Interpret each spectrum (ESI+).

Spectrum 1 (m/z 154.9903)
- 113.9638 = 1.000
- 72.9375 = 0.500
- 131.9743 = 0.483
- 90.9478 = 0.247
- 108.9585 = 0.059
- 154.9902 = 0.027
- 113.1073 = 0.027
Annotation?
Likely inorganic or metal-containing ion. Eluted at 4.9 min.

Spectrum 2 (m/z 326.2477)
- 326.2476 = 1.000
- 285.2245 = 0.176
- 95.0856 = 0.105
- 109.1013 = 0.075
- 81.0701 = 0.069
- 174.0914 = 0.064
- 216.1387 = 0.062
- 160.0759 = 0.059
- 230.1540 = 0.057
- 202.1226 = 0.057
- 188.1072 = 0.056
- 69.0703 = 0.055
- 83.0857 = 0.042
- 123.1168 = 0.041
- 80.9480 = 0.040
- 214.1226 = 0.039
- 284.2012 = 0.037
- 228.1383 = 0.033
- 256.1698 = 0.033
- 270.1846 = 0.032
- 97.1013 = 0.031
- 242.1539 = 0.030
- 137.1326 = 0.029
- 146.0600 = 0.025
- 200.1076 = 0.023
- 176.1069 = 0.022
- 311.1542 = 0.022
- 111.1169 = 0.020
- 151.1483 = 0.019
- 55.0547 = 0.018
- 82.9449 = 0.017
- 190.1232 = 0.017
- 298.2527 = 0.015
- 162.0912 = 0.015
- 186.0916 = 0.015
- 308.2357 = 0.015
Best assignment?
Tentative composition C22H32NO+. Eluted at 4.9 min.
Fragment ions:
- 326.2476 C22H32NO+ precursor
- 308.2357 C22H30N+ loss of H2O
- 298.2527 C21H32N+ loss of CO
- 284.2012 C19H26NO+ loss of C3H6
- 270.1846 C18H24NO+ loss of C4H8
- 256.1698 C17H22NO+ loss of C5H10
- 242.1539 C16H20NO+ loss of C6H12
- 230.1540 C15H20NO+ loss of C7H12
- 228.1383 C15H18NO+ loss of C7H14
- 216.1387 C14H18NO+
- 214.1226 C14H16NO+
- 202.1226 C13H16NO+
- 200.1076 C13H14NO+
- 190.1232 C12H16NO+
- 188.1072 C12H14NO+
- 186.0916 C12H12NO+
- 176.1069 C11H14NO+
- 174.0914 C11H12NO+
- 162.0912 C10H12NO+
- 160.0759 C10H10NO+
- 151.1483 C11H19+
- 146.0600 C9H8NO+
- 137.1326 C10H17+
- 123.1168 C9H15+
- 111.1169 C8H15+
- 109.1013 C8H13+
- 97.1013 C7H13+
- 95.0856 C7H11+
- 83.0857 C6H11+
- 81.0701 C6H9+
- 69.0703 C5H9+
- 55.0547 C4H7+

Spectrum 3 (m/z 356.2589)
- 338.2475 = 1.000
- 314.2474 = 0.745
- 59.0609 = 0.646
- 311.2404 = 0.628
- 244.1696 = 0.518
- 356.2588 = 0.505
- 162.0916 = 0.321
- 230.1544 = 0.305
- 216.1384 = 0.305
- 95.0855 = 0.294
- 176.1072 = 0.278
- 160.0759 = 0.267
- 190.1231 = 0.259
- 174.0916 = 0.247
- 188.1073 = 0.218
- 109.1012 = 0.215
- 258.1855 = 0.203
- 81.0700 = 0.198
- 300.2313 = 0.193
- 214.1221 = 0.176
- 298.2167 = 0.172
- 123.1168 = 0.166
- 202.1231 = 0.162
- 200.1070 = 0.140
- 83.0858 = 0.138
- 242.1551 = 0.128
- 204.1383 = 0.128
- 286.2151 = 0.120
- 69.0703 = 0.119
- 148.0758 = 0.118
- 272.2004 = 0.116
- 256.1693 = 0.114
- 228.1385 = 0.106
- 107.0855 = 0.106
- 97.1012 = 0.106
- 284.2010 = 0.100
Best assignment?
C23H34NO2+; most likely C23H33NO2 as [M+H]+. No structure assigned. Eluted at 5.0 min.
Fragment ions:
- 356.2588 C23H34NO2+ precursor
- 338.2475 C23H32NO+ loss of H2O
- 314.2474 C21H32NO+ loss of C2H2O
- 300.2313 C20H30NO+ loss of C3H4O
- 298.2167 C20H28NO+ loss of C3H6O
- 286.2151 C19H28NO+ loss of C4H6O
- 284.2010 C19H26NO+ loss of C4H8O
- 272.2004 C18H26NO+ loss of C5H8O
- 258.1855 C17H24NO+ loss of C6H10O
- 256.1693 C17H22NO+
- 244.1696 C16H22NO+
- 242.1551 C16H20NO+
- 230.1544 C15H20NO+
- 228.1385 C15H18NO+
- 216.1384 C14H18NO+
- 214.1221 C14H16NO+
- 204.1383 C13H18NO+
- 202.1231 C13H16NO+
- 200.1070 C13H14NO+
- 190.1231 C12H16NO+
- 188.1073 C12H14NO+
- 176.1072 C11H14NO+
- 174.0916 C11H12NO+
- 162.0916 C10H12NO+
- 160.0759 C10H10NO+
- 148.0758 C9H10NO+
- 123.1168 C9H15+
- 109.1012 C8H13+
- 107.0855 C8H11+
- 97.1012 C7H13+
- 95.0855 C7H11+
- 83.0858 C6H11+
- 81.0700 C6H9+
- 69.0703 C5H9+

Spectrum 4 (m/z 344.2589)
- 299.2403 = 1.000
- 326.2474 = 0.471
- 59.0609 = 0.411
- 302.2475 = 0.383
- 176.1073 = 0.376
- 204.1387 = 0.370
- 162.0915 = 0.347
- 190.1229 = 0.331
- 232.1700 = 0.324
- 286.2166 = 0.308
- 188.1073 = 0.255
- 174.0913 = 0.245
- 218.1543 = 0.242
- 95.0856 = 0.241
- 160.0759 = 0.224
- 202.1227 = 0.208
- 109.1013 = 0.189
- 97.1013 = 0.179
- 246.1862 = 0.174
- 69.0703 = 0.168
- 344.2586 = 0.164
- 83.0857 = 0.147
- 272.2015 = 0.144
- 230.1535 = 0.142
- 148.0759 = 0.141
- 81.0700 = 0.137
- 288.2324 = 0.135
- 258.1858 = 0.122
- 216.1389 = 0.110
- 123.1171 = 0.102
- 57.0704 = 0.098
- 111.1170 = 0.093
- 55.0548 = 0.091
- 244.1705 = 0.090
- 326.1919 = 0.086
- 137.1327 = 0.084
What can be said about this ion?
C22H34NO2+; most likely C22H33NO2 as [M+H]+. No structure assigned. Eluted at 5.0 min.
Fragment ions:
- 344.2586 C22H34NO2+ precursor
- 326.2474 C22H32NO+ loss of H2O
- 302.2475 C20H32NO+ loss of C2H2O
- 288.2324 C19H30NO+ loss of C3H4O
- 286.2166 C19H28NO+ loss of C3H6O
- 272.2015 C18H26NO+ loss of C4H8O
- 258.1858 C17H24NO+ loss of C5H10O
- 246.1862 C16H24NO+ loss of C6H10O
- 244.1705 C16H22NO+
- 232.1700 C15H22NO+
- 230.1535 C15H20NO+
- 218.1543 C14H20NO+
- 216.1389 C14H18NO+
- 204.1387 C13H18NO+
- 202.1227 C13H16NO+
- 190.1229 C12H16NO+
- 188.1073 C12H14NO+
- 176.1073 C11H14NO+
- 174.0913 C11H12NO+
- 162.0915 C10H12NO+
- 160.0759 C10H10NO+
- 148.0759 C9H10NO+
- 137.1327 C10H17+
- 123.1171 C9H15+
- 111.1170 C8H15+
- 109.1013 C8H13+
- 97.1013 C7H13+
- 95.0856 C7H11+
- 83.0857 C6H11+
- 81.0700 C6H9+
- 69.0703 C5H9+
- 57.0704 C4H9+
- 55.0548 C4H7+

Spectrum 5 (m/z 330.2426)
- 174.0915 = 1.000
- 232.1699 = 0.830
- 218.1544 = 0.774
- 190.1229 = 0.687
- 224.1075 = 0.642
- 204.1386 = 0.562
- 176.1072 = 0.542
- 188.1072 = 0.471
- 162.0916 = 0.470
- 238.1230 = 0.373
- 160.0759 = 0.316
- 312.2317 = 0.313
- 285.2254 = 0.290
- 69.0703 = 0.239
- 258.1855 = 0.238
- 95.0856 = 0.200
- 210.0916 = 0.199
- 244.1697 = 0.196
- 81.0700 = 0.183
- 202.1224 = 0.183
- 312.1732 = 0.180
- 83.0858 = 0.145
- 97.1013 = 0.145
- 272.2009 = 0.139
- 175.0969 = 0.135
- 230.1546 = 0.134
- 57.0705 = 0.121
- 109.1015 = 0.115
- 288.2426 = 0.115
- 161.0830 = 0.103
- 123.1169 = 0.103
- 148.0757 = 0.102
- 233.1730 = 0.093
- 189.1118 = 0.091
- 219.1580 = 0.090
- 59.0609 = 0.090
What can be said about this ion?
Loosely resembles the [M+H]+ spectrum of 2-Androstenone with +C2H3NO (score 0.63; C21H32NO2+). Formula candidates: C21H32NO2+ (score 0.86, explains 81%). The first would be C21H31NO2 as [M+H]+. If C21H32NO2+: fragment formulas: 312.2317 C21H30NO+, 272.2009 C18H26NO+, 258.1855 C17H24NO+, 244.1697 C16H22NO+, 232.1699 C15H22NO+, 230.1546 C15H20NO+, 218.1544 C14H20NO+, 204.1386 C13H18NO+, 202.1224 C13H16NO+, 190.1229 C12H16NO+, 188.1072 C12H14NO+, 176.1072 C11H14NO+, 174.0915 C11H12NO+, 162.0916 C10H12NO+, 160.0759 C10H10NO+, 148.0757 C9H10NO+, 123.1169 C9H15+, 109.1015 C8H13+, 97.1013 C7H13+, 95.0856 C7H11+, 83.0858 C6H11+, 81.0700 C6H9+, 69.0703 C5H9+, 57.0705 C4H9+. Losses from the precursor: H2O to 312.2317. Eluted at 5.0 min.

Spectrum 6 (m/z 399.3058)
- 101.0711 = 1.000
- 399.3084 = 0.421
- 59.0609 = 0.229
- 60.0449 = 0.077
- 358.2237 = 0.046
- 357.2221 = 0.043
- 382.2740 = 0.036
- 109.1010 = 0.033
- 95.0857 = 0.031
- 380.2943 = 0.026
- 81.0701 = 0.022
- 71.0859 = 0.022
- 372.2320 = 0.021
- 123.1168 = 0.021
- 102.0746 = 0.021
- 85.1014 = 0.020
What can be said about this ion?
Tentative composition C21H44NaO5+. Another ion of the same compound would help confirm this. Much of the strong signal is not assigned to this ion. Eluted at 5.0 min.

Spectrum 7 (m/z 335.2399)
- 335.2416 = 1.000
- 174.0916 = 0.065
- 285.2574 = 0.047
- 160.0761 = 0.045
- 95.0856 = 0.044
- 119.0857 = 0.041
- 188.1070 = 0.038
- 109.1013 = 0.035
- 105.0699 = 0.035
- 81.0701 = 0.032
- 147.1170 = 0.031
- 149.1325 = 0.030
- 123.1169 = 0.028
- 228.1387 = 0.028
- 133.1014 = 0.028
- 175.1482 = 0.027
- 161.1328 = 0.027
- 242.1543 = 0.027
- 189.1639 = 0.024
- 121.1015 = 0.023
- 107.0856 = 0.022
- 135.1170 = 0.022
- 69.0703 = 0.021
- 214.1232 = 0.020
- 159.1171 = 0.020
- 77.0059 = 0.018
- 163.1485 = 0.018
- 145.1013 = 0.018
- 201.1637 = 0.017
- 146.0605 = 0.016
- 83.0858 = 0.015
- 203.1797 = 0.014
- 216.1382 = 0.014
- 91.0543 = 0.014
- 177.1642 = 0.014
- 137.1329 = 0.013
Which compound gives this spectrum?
Small ions: 163.1485 C12H19+, 161.1328 C12H17+, 159.1171 C12H15+, 149.1325 C11H17+, 147.1170 C11H15+, 145.1013 C11H13+, 137.1329 C10H17+, 135.1170 C10H15+, 133.1014 C10H13+, 123.1169 C9H15+, 121.1015 C9H13+, 119.0857 C9H11+, 109.1013 C8H13+, 107.0856 C8H11+, 105.0699 C8H9+, 95.0856 C7H11+, 91.0543 C7H7+, 83.0858 C6H11+, 81.0701 C6H9+, 69.0703 C5H9+. Eluted at 5.0 min.

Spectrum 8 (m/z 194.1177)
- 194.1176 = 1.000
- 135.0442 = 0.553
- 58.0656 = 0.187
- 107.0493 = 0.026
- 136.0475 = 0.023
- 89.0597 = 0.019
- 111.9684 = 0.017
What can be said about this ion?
C11H16NO2+; most likely C11H16NO2 as [M]+. No structure assigned. Eluted at 5.0 min.
Fragment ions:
- 194.1176 C11H16NO2+ precursor
- 135.0442 C8H7O2+ loss of C3H9N
- 107.0493 C7H7O+ loss of C4H9NO
- 58.0656 C3H8N+
Chance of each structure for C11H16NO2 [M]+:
- (4-carboxyphenyl)methyl-trimethylazanium, C[N+](C)(C)Cc1ccc(C(=O)O)cc1: 57%
- (3-carboxyphenyl)methyl-trimethylazanium, C[N+](C)(C)Cc1cccc(C(=O)O)c1: 6%
- not listed: 37%

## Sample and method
Source given for the study: environmental samples
Mass spectrometer: Q Exactive
Preparation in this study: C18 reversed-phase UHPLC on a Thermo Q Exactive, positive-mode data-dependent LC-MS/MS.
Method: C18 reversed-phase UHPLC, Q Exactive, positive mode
Data set: EMP 500 Metabolomics
